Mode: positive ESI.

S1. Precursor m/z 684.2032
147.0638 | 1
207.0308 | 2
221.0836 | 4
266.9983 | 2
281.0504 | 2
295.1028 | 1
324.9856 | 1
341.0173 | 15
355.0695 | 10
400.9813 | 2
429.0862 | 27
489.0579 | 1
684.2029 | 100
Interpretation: Likely siloxane background ion. (p = 0.95). Elutes at 8.1 min.

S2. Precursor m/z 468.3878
88.1125 | 1
89.0580 | 5
133.0841 | 9
177.1103 | 6
239.1478 | 2
283.1750 | 54 C12H27O7+
301.1367 | 3
407.9426 | 1
408.1536 | 2
408.3432 | 2
415.3062 | 3
427.3083 | 1
451.2423 | 2
451.3167 | 1
451.3625 | 23 C24H51O7+ (NH3 lost)
451.4475 | 3
468.3872 | 100 C24H54NO7+ precursor
Interpretation: [M+NH4]+ of C24H50O7; a weak lead is Hexaethylene glycol monododecyl ether, CCCCCCCCCCCCOCCOCCOCCOCCOCCOCCO or something close to it. Class: Organooxygen compounds. (p = 0.51). Elutes at 8.7 min.
Candidates for C24H50O7 [M+NH4]+, with the chance of each: Hexaethylene glycol monododecyl ether, CCCCCCCCCCCCOCCOCCOCCOCCOCCOCCO (0.27); CCCCCCCCCCC(C)OCCOCCOCCOCCOCCOCCO (in silico) (0.04); CCCCCCCC(CCCC)OCCOCCOCCOCCOCCOCCO (0.03); other (0.66)

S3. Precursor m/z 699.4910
370.3539 | 1
579.5363 | 16
601.5175 | 21 C37H70NaO4+ (H3PO4 lost)
699.4929 | 100 C37H73NaO8P+ precursor
Interpretation: Likely the lipid PA 34:0 (C37H73O8P, [M+Na]+). A better scan would help confirm this. (p = 0.88). Elutes at 8.8 min.

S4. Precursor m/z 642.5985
341.3033 | 48 C21H41O3+
607.5629 | 100 C39H75O4+ (H2O + NH3 lost)
625.5740 | 4 C39H77O5+ (NH3 lost)
642.6016 | 24 C39H80NO5+ precursor
Interpretation: Tentative composition C39H80NO5+. Elutes at 8.8 min.

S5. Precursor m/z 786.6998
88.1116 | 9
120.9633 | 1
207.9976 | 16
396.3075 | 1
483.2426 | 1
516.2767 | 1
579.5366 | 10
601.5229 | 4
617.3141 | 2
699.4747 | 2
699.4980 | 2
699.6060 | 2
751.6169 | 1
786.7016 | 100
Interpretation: Tentative composition C50H92NO5+. This ion alone may not settle the call. Elutes at 9.0 min.

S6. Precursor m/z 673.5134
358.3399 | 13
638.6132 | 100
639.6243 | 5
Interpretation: Likely inorganic or metal-containing ion. A better scan would help confirm this. (p = 0.78). Elutes at 9.3 min.

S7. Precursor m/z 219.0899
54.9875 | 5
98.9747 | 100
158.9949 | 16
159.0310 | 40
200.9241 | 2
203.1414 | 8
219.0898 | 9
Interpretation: Likely metal adduct ion. (p = 0.71). Elutes at 9.5 min.

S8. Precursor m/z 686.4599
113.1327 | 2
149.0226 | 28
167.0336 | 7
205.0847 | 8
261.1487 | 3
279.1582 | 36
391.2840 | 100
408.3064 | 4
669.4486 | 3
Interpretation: Formula candidates: C40H64NO8+ 0.11. Elutes at 9.8 min.

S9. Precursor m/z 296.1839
121.0279 | 3
149.0226 | 100 C8H5O3+
205.0851 | 17
279.1586 | 18 C16H23O4+ (NH3 lost)
Interpretation: Likely Dibutyl phthalate, CCCCOC(=O)c1ccccc1C(=O)OCCCC or a close isomer (C16H22O4, [M+NH4]+). (p = 0.90). Elutes at 9.9 min.
Candidates for C16H22O4 [M+NH4]+, with the chance of each: Dibutyl phthalate, CCCCOC(=O)c1ccccc1C(=O)OCCCC (0.45); Diisobutyl phthalate, CC(C)COC(=O)c1ccccc1C(=O)OCC(C)C (0.03); other (0.52)

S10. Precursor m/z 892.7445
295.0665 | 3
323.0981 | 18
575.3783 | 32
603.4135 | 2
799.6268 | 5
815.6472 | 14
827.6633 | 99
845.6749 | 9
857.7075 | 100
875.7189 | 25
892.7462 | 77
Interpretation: Mass differences fit NH3 to 875.7189, H2O + NH3 to 857.7075. Elutes at 10.3 min.

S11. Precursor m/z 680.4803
495.2648 | 17 C30H40O4P+
551.3289 | 16 C34H48O4P+
607.3893 | 25 C38H56O4P+ (C4H11N lost)
663.4510 | 100 C42H64O4P+ (NH3 lost)
680.4833 | 18 C42H67NO4P+ precursor
Interpretation: Likely Tris(2,4-di-tert-butylphenyl)phosphate, CC(C)(C)c1ccc(OP(=O)(Oc2ccc(C(C)(C)C)cc2C(C)(C)C)Oc2ccc(C(C)(C)C)cc2C(C)(C)C)c(C(C)(C)C)c1 or a close isomer (C42H63O4P, [M+NH4]+). (p = 0.78). Elutes at 10.4 min.
Candidates for C42H63O4P [M+NH4]+, with the chance of each: Tris(2,4-di-tert-butylphenyl)phosphate, CC(C)(C)c1ccc(OP(=O)(Oc2ccc(C(C)(C)C)cc2C(C)(C)C)Oc2ccc(C(C)(C)C)cc2C(C)(C)C)c(C(C)(C)C)c1 (0.36); tris(3,5-ditert-butylphenyl) phosphate, CC(C)(C)c1cc(OP(=O)(Oc2cc(C(C)(C)C)cc(C(C)(C)C)c2)Oc2cc(C(C)(C)C)cc(C(C)(C)C)c2)cc(C(C)(C)C)c1 (0.04); other (0.60)

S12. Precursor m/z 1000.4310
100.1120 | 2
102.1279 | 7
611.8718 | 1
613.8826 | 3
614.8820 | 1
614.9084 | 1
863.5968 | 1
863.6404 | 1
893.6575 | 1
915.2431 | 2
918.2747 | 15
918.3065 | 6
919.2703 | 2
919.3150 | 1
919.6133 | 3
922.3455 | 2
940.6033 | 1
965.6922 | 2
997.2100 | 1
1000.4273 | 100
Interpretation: Low-mass fragments fit 102.1279 C6H16N+, 100.1120 C6H14N+. Elutes at 10.5 min.

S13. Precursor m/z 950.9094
101.1116 | 1
102.0923 | 2
102.1277 | 16
457.2799 | 1
579.5304 | 6 C37H71O4+
682.7566 | 1
933.7919 | 1
947.8391 | 1
950.9111 | 100 C60H120NO6+ precursor
Interpretation: Tentative composition C60H120NO6+. (p = 0.77). Elutes at 10.9 min.

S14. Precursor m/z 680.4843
439.1996 | 4 C26H32O4P+
495.2643 | 18 C30H40O4P+
551.3281 | 21 C34H48O4P+
607.3908 | 29 C38H56O4P+ (C4H11N lost)
663.4522 | 100 C42H64O4P+ (NH3 lost)
680.4808 | 24 C42H67NO4P+ precursor
Interpretation: Likely Tris(2,4-di-tert-butylphenyl)phosphate, CC(C)(C)c1ccc(OP(=O)(Oc2ccc(C(C)(C)C)cc2C(C)(C)C)Oc2ccc(C(C)(C)C)cc2C(C)(C)C)c(C(C)(C)C)c1 or a close isomer (C42H63O4P, [M+NH4]+). Class: Organic phosphoric acids and derivatives. (p = 0.75). Elutes at 11.1 min.
Candidates for C42H63O4P [M+NH4]+, with the chance of each: Tris(2,4-di-tert-butylphenyl)phosphate, CC(C)(C)c1ccc(OP(=O)(Oc2ccc(C(C)(C)C)cc2C(C)(C)C)Oc2ccc(C(C)(C)C)cc2C(C)(C)C)c(C(C)(C)C)c1 (0.36); other (0.64)

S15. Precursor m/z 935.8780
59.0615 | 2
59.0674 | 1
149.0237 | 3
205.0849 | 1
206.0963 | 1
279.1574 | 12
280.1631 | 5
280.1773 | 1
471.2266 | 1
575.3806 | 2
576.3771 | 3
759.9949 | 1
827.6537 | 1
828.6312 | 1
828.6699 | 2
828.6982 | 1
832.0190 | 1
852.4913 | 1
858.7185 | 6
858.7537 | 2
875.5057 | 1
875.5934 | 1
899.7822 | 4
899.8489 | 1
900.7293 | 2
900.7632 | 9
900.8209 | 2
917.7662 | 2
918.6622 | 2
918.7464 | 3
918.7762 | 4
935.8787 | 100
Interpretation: The ion is C58H115N2O6+. This ion alone may not settle the call. Elutes at 11.2 min.

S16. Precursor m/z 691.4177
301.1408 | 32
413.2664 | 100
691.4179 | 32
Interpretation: Tentative composition C40H60NaO8+. (p = 0.65). Elutes at 11.3 min.

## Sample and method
Run type: standard
Material: lipid standards
Method: QTOF positive mode
Data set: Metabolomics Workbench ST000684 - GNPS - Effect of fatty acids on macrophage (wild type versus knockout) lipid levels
Tags: Metabolomics Workbench, ST000684, MS analysis
Repository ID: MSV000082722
